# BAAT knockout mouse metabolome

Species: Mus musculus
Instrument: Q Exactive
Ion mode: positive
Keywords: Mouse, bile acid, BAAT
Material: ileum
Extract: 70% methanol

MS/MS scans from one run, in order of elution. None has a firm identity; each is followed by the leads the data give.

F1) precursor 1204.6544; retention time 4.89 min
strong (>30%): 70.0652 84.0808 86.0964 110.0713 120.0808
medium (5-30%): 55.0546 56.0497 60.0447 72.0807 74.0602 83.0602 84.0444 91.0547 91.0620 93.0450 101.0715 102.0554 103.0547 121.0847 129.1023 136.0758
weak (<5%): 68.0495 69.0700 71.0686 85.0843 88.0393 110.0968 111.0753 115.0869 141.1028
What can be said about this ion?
Low-mass fragments fit 136.0758 C8H10NO+, 129.1023 C6H13N2O+, 120.0808 C8H10N+, 110.0713 C5H8N3+, 103.0547 C8H7+, 102.0554 C4H8NO2+, 93.0450 C5H5N2+, 91.0547 C7H7+, 86.0964 C5H12N+, 84.0808 C5H10N+, 84.0444 C4H6NO+, 83.0602 C4H7N2+, 74.0602 C3H8NO+, 72.0807 C4H10N+, 70.0652 C4H8N+, 60.0447 C2H6NO+, 56.0497 C3H6N+, 55.0546 C4H7+.

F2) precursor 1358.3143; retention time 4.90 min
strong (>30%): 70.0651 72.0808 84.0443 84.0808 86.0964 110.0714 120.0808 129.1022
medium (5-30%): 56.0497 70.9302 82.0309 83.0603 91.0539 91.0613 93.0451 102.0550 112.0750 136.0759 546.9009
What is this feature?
Low-mass fragments fit 136.0759 C8H10NO+, 129.1022 C6H13N2O+, 120.0808 C8H10N+, 110.0714 C5H8N3+, 102.0550 C4H8NO2+, 93.0451 C5H5N2+, 91.0539 C7H7+, 86.0964 C5H12N+, 84.0808 C5H10N+, 84.0443 C4H6NO+, 83.0603 C4H7N2+, 72.0808 C4H10N+, 70.0651 C4H8N+, 56.0497 C3H6N+.

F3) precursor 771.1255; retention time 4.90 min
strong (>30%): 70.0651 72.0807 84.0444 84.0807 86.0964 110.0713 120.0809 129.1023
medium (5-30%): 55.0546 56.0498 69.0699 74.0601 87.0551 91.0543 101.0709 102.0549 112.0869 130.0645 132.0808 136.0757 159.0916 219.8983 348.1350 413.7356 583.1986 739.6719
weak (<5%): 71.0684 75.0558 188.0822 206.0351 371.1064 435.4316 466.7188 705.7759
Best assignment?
Low-mass fragments fit 159.0916 C10H11N2+, 136.0757 C8H10NO+, 132.0808 C9H10N+, 129.1023 C6H13N2O+, 120.0809 C8H10N+, 112.0869 C5H10N3+, 110.0713 C5H8N3+, 102.0549 C4H8NO2+, 101.0709 C4H9N2O+, 91.0543 C7H7+, 87.0551 C3H7N2O+, 86.0964 C5H12N+, 84.0807 C5H10N+, 84.0444 C4H6NO+, 74.0601 C3H8NO+, 72.0807 C4H10N+, 70.0651 C4H8N+, 69.0699 C5H9+, 56.0498 C3H6N+, 55.0546 C4H7+.

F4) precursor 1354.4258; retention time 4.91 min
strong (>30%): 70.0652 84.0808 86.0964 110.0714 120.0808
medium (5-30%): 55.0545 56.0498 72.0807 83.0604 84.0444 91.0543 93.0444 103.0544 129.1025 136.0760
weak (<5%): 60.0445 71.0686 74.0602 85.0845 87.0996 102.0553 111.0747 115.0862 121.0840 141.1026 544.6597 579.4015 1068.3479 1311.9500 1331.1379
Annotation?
Low-mass fragments fit 136.0760 C8H10NO+, 129.1025 C6H13N2O+, 120.0808 C8H10N+, 110.0714 C5H8N3+, 103.0544 C8H7+, 93.0444 C5H5N2+, 91.0543 C7H7+, 86.0964 C5H12N+, 84.0808 C5H10N+, 84.0444 C4H6NO+, 83.0604 C4H7N2+, 72.0807 C4H10N+, 70.0652 C4H8N+, 56.0498 C3H6N+, 55.0545 C4H7+.

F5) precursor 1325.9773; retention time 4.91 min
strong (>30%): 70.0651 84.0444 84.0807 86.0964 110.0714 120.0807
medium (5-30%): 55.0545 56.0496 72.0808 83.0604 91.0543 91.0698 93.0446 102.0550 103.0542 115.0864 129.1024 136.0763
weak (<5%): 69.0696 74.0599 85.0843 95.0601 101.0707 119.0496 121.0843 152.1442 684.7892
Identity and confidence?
Low-mass fragments fit 129.1024 C6H13N2O+, 120.0807 C8H10N+, 115.0864 C5H11N2O+, 110.0714 C5H8N3+, 103.0542 C8H7+, 102.0550 C4H8NO2+, 93.0446 C5H5N2+, 91.0543 C7H7+, 86.0964 C5H12N+, 84.0807 C5H10N+, 84.0444 C4H6NO+, 83.0604 C4H7N2+, 72.0808 C4H10N+, 70.0651 C4H8N+, 56.0496 C3H6N+, 55.0545 C4H7+.

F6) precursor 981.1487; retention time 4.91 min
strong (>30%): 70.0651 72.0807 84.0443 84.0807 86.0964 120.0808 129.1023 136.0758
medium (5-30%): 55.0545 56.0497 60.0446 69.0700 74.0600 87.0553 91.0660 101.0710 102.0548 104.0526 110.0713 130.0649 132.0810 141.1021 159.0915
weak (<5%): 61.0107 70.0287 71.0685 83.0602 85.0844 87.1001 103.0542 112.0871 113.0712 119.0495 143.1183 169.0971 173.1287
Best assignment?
Low-mass fragments fit 159.0915 C10H11N2+, 141.1021 C7H13N2O+, 136.0758 C8H10NO+, 132.0810 C9H10N+, 130.0649 C9H8N+, 129.1023 C6H13N2O+, 120.0808 C8H10N+, 110.0713 C5H8N3+, 102.0548 C4H8NO2+, 101.0710 C4H9N2O+, 87.0553 C3H7N2O+, 86.0964 C5H12N+, 84.0807 C5H10N+, 84.0443 C4H6NO+, 74.0600 C3H8NO+, 72.0807 C4H10N+, 70.0651 C4H8N+, 69.0700 C5H9+, 60.0446 C2H6NO+, 56.0497 C3H6N+, 55.0545 C4H7+.

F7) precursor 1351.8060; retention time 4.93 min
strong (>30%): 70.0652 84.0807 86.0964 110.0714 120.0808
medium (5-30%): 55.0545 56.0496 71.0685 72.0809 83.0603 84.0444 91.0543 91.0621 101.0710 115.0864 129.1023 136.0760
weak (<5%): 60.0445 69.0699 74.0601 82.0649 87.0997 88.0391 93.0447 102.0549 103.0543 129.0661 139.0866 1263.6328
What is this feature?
Low-mass fragments fit 136.0760 C8H10NO+, 129.1023 C6H13N2O+, 120.0808 C8H10N+, 115.0864 C5H11N2O+, 110.0714 C5H8N3+, 101.0710 C4H9N2O+, 91.0543 C7H7+, 86.0964 C5H12N+, 84.0807 C5H10N+, 84.0444 C4H6NO+, 83.0603 C4H7N2+, 72.0809 C4H10N+, 70.0652 C4H8N+, 56.0496 C3H6N+, 55.0545 C4H7+.

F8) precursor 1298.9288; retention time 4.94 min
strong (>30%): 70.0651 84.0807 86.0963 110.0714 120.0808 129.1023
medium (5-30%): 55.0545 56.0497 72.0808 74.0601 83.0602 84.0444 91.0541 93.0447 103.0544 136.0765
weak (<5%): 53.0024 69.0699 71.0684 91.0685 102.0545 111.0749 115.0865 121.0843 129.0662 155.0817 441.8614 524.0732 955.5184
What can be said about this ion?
Low-mass fragments fit 129.1023 C6H13N2O+, 120.0808 C8H10N+, 110.0714 C5H8N3+, 103.0544 C8H7+, 93.0447 C5H5N2+, 91.0541 C7H7+, 86.0963 C5H12N+, 84.0807 C5H10N+, 84.0444 C4H6NO+, 83.0602 C4H7N2+, 74.0601 C3H8NO+, 72.0808 C4H10N+, 70.0651 C4H8N+, 56.0497 C3H6N+, 55.0545 C4H7+.

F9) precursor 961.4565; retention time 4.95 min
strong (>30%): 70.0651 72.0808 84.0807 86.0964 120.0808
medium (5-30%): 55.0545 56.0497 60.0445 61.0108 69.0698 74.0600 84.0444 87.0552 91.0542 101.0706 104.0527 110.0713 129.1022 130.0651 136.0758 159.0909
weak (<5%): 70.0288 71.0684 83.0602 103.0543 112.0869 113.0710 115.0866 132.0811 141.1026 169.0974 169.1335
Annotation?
Low-mass fragments fit 136.0758 C8H10NO+, 130.0651 C9H8N+, 129.1022 C6H13N2O+, 120.0808 C8H10N+, 110.0713 C5H8N3+, 101.0706 C4H9N2O+, 91.0542 C7H7+, 87.0552 C3H7N2O+, 86.0964 C5H12N+, 84.0807 C5H10N+, 84.0444 C4H6NO+, 74.0600 C3H8NO+, 72.0808 C4H10N+, 70.0651 C4H8N+, 69.0698 C5H9+, 60.0445 C2H6NO+, 56.0497 C3H6N+, 55.0545 C4H7+.

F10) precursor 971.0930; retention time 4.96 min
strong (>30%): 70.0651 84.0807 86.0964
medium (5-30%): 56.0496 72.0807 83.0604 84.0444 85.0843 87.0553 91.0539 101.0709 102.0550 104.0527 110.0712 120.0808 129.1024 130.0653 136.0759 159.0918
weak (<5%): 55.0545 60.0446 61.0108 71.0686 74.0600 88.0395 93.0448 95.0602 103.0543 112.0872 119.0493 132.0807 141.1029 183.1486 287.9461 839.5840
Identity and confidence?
Low-mass fragments fit 159.0918 C10H11N2+, 136.0759 C8H10NO+, 130.0653 C9H8N+, 129.1024 C6H13N2O+, 120.0808 C8H10N+, 110.0712 C5H8N3+, 102.0550 C4H8NO2+, 101.0709 C4H9N2O+, 91.0539 C7H7+, 87.0553 C3H7N2O+, 86.0964 C5H12N+, 84.0807 C5H10N+, 84.0444 C4H6NO+, 83.0604 C4H7N2+, 72.0807 C4H10N+, 70.0651 C4H8N+, 56.0496 C3H6N+.

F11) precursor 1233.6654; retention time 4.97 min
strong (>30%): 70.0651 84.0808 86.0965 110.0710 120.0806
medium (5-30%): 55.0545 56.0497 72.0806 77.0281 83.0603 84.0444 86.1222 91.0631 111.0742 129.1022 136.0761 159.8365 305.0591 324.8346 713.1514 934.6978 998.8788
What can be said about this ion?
Low-mass fragments fit 136.0761 C8H10NO+, 129.1022 C6H13N2O+, 120.0806 C8H10N+, 110.0710 C5H8N3+, 86.0965 C5H12N+, 84.0808 C5H10N+, 84.0444 C4H6NO+, 83.0603 C4H7N2+, 72.0806 C4H10N+, 70.0651 C4H8N+, 56.0497 C3H6N+, 55.0545 C4H7+.

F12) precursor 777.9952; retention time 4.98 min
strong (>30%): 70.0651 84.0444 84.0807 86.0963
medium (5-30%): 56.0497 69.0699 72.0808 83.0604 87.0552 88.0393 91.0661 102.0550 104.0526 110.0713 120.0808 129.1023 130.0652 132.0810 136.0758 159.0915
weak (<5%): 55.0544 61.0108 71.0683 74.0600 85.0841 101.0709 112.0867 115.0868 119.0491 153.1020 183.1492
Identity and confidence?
Low-mass fragments fit 159.0915 C10H11N2+, 136.0758 C8H10NO+, 132.0810 C9H10N+, 130.0652 C9H8N+, 129.1023 C6H13N2O+, 120.0808 C8H10N+, 110.0713 C5H8N3+, 102.0550 C4H8NO2+, 88.0393 C3H6NO2+, 87.0552 C3H7N2O+, 86.0963 C5H12N+, 84.0807 C5H10N+, 84.0444 C4H6NO+, 83.0604 C4H7N2+, 72.0808 C4H10N+, 70.0651 C4H8N+, 69.0699 C5H9+, 56.0497 C3H6N+.

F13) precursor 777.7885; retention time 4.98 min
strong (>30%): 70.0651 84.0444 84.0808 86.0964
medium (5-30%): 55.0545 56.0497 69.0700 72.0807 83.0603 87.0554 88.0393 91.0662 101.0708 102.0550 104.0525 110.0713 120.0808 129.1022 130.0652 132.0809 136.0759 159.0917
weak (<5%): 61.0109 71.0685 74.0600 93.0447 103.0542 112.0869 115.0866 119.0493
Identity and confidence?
Low-mass fragments fit 159.0917 C10H11N2+, 136.0759 C8H10NO+, 132.0809 C9H10N+, 130.0652 C9H8N+, 129.1022 C6H13N2O+, 120.0808 C8H10N+, 110.0713 C5H8N3+, 102.0550 C4H8NO2+, 101.0708 C4H9N2O+, 88.0393 C3H6NO2+, 87.0554 C3H7N2O+, 86.0964 C5H12N+, 84.0808 C5H10N+, 84.0444 C4H6NO+, 83.0603 C4H7N2+, 72.0807 C4H10N+, 70.0651 C4H8N+, 69.0700 C5H9+, 56.0497 C3H6N+, 55.0545 C4H7+.

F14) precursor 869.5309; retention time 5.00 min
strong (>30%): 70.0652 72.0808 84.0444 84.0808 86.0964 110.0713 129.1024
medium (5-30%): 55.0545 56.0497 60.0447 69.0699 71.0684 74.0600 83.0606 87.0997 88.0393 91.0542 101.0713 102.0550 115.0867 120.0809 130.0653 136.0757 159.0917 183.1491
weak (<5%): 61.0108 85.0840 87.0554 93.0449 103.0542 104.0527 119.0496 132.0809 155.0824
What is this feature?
Low-mass fragments fit 159.0917 C10H11N2+, 136.0757 C8H10NO+, 130.0653 C9H8N+, 129.1024 C6H13N2O+, 120.0809 C8H10N+, 115.0867 C5H11N2O+, 110.0713 C5H8N3+, 102.0550 C4H8NO2+, 101.0713 C4H9N2O+, 91.0542 C7H7+, 88.0393 C3H6NO2+, 86.0964 C5H12N+, 84.0808 C5H10N+, 84.0444 C4H6NO+, 83.0606 C4H7N2+, 74.0600 C3H8NO+, 72.0808 C4H10N+, 70.0652 C4H8N+, 69.0699 C5H9+, 60.0447 C2H6NO+, 56.0497 C3H6N+, 55.0545 C4H7+.

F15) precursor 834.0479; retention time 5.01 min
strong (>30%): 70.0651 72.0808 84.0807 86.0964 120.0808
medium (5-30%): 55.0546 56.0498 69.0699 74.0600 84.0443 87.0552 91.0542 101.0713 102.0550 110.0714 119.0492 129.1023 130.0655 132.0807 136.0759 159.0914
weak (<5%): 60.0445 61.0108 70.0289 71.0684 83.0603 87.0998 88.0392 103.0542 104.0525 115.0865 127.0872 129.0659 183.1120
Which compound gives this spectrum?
Low-mass fragments fit 159.0914 C10H11N2+, 136.0759 C8H10NO+, 132.0807 C9H10N+, 130.0655 C9H8N+, 129.1023 C6H13N2O+, 120.0808 C8H10N+, 110.0714 C5H8N3+, 102.0550 C4H8NO2+, 101.0713 C4H9N2O+, 91.0542 C7H7+, 87.0552 C3H7N2O+, 86.0964 C5H12N+, 84.0807 C5H10N+, 84.0443 C4H6NO+, 74.0600 C3H8NO+, 72.0808 C4H10N+, 70.0651 C4H8N+, 69.0699 C5H9+, 56.0498 C3H6N+, 55.0546 C4H7+.

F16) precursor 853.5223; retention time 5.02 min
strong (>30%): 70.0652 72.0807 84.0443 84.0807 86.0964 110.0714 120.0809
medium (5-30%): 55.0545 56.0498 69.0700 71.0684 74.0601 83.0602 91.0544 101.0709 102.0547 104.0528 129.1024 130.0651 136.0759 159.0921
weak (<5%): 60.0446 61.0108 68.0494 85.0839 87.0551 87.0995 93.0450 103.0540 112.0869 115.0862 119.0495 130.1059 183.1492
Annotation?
Low-mass fragments fit 159.0921 C10H11N2+, 136.0759 C8H10NO+, 130.0651 C9H8N+, 129.1024 C6H13N2O+, 120.0809 C8H10N+, 110.0714 C5H8N3+, 102.0547 C4H8NO2+, 101.0709 C4H9N2O+, 91.0544 C7H7+, 86.0964 C5H12N+, 84.0807 C5H10N+, 84.0443 C4H6NO+, 83.0602 C4H7N2+, 74.0601 C3H8NO+, 72.0807 C4H10N+, 70.0652 C4H8N+, 69.0700 C5H9+, 56.0498 C3H6N+, 55.0545 C4H7+.
